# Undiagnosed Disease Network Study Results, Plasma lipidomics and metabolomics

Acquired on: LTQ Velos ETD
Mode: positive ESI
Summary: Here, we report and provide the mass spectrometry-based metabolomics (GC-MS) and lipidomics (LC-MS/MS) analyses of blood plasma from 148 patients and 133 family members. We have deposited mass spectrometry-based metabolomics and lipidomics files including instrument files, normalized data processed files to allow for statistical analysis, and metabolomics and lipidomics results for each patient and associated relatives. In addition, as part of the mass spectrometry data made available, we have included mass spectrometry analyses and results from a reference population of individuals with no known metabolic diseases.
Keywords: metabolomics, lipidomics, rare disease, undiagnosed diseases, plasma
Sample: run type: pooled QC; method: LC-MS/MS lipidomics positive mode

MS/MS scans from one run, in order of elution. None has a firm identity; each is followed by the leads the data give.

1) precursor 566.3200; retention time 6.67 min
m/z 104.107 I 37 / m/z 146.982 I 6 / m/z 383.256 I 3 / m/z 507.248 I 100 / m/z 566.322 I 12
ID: Likely the lipid LPC 20:4 (C28H50NO7P, [M+Na]+).
Assigned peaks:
  104.107: C5H14NO+
  146.982: C2H5NaO4P+
  507.248: C25H41NaO7P+
  566.322: C28H50NNaO7P+ precursor

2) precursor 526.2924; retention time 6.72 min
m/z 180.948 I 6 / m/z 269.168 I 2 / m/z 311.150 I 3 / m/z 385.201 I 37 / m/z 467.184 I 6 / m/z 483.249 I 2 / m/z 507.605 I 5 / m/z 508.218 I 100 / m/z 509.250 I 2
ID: Ion formula probably C27H45NO7P+. A better scan would help confirm this.

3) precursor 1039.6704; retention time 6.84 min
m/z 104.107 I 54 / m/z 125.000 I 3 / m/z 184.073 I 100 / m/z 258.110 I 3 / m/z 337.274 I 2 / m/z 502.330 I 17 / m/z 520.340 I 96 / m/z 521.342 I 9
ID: Ion formula probably C52H101N2O14P2+. Class: Glycerophospholipids.
Assigned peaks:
  104.107: C5H14NO+
  184.073: C5H15NO4P+

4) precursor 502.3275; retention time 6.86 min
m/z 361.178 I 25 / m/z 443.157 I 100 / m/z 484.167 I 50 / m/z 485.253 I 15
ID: Ion formula probably C26H49NO6P+. A better scan would help confirm this.

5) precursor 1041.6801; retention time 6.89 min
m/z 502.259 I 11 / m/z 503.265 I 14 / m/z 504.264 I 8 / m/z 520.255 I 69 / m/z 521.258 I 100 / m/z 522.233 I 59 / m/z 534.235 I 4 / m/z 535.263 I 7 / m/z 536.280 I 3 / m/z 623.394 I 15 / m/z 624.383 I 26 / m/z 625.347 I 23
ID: Ion formula probably C52H101N2O14P2+. What was isolated is the M+2 isotope of that ion.

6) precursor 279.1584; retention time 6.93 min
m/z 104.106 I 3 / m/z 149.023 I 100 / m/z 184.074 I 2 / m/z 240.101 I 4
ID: Tentatively Dibutyl phthalate, CCCCOC(=O)c1ccccc1C(=O)OCCCC or a related isomer (C16H22O4, [M+H]+).
Assigned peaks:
  149.023: C8H5O3+
Chance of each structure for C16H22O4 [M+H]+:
  51% Dibutyl phthalate, CCCCOC(=O)c1ccccc1C(=O)OCCCC
  7% Diisobutyl phthalate, CC(C)COC(=O)c1ccccc1C(=O)OCC(C)C
  5% MEHP, CCCCC(CC)COC(=O)c1ccccc1C(=O)O
  37% none of these

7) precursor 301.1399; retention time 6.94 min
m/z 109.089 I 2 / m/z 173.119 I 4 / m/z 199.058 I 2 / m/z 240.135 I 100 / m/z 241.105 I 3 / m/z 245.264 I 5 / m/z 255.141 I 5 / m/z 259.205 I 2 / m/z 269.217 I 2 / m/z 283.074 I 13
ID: Ion formula probably C16H22NaO4+. A better scan would help confirm this.
Assigned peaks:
  240.135: C13H20O4+•

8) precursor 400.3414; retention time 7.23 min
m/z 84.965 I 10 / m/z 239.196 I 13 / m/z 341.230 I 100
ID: Ion formula C23H46NO4+; adduct and structure open. Much of the strong signal is not assigned to this ion.

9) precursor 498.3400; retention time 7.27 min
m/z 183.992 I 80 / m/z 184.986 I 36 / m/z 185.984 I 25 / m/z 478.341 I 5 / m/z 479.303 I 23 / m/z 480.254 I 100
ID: Ion formula probably C27H48NO7+. A better scan would help confirm this. Much of the strong signal is not assigned to this ion.

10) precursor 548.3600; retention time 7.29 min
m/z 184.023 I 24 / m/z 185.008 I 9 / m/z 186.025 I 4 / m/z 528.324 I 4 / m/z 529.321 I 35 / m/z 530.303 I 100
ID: Ion formula probably C28H53NO7P+. What was isolated is the M+2 isotope of that ion.

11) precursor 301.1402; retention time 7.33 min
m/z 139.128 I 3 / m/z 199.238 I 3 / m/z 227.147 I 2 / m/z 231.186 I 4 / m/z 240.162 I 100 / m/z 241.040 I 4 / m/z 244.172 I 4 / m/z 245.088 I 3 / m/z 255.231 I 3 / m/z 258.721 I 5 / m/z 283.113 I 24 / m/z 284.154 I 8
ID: Ion formula probably C16H22NaO4+.

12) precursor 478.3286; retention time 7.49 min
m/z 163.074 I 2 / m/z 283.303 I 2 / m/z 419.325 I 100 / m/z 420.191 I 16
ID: Ion formula C24H49NO6P+; adduct and structure open. A better scan would help confirm this.

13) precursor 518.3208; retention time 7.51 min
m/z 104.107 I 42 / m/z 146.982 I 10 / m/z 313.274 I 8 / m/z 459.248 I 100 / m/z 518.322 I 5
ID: Likely the lipid LPC 16:0 (C24H50NO7P, [M+Na]+).
Assigned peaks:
  104.107: C5H14NO+
  146.982: C2H5NaO4P+
  313.274: C19H37O3+
  459.248: C21H41NaO7P+
  518.322: C24H50NNaO7P+ precursor

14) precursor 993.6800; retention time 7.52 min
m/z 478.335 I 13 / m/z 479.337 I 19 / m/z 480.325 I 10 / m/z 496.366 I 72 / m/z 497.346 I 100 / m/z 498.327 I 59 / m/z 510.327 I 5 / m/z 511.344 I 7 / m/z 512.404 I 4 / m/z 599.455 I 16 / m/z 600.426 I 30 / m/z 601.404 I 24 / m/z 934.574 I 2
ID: Ion formula probably C48H101N2O14P2+. What was isolated is the M+2 isotope of that ion.

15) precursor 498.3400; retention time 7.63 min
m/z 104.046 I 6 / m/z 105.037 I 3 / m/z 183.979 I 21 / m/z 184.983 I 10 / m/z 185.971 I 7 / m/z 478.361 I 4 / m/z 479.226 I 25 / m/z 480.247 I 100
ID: Ion formula probably C27H48NO7+. A better scan would help confirm this. Much of the strong signal is not assigned to this ion.

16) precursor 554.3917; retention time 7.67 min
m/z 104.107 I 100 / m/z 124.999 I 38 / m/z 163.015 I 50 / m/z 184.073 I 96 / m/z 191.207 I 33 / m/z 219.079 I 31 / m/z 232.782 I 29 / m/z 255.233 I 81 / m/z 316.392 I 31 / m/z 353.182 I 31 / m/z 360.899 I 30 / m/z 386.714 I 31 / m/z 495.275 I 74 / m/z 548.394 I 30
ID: Ion formula probably C26H57N3O7P+. A better scan would help confirm this.
Assigned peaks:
  104.107: C5H14NO+
  184.073: C5H15NO4P+
  255.233: C16H31O2+
  353.182: C14H30N2O6P+
